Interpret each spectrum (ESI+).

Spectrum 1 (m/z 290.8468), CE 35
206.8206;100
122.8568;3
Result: Likely inorganic or metal-containing ion. This scan alone may not settle the call. Estimated probability 0.78. tR 681 s.

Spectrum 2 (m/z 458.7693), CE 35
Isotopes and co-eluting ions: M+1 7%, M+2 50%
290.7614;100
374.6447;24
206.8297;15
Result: Likely inorganic or metal-containing ion. Estimated probability 0.80. tR 682 s.

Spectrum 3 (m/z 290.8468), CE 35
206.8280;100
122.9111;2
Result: Likely inorganic or metal-containing ion. This scan alone may not settle the call. Estimated probability 0.78. tR 679 s.

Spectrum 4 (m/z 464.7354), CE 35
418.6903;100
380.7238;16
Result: Likely inorganic or metal-containing ion. Estimated probability 0.80. tR 681 s.

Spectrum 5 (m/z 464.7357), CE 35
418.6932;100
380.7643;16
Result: Likely inorganic or metal-containing ion. Estimated probability 0.80. tR 679 s.

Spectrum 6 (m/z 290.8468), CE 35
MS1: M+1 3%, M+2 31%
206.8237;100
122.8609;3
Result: Likely inorganic or metal-containing ion. This scan alone may not settle the call. Estimated probability 0.78. tR 683 s.

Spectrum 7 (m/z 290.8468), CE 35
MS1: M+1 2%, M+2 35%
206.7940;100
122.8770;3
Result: Likely inorganic or metal-containing ion. This scan alone may not settle the call. Estimated probability 0.78. tR 682 s.

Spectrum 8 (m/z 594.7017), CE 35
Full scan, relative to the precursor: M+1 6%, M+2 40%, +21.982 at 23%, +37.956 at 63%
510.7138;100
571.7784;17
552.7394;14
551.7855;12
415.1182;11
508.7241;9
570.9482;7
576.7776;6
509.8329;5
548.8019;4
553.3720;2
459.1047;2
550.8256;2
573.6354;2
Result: Likely inorganic or metal-containing ion. Estimated probability 0.65. tR 680 s.

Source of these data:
Listed for the study as a whole: Petroselinum crispum, blank sample
Mass spectrometer: LTQ-FT (Thermo Fisher Scientific)
This injection: treatment: cultivation shelf grown, 15N labeled; tissue: shoot; cultivar: Paramount; organism: Petroselinum crispum
Dataset: LC-MS analysis of parsley
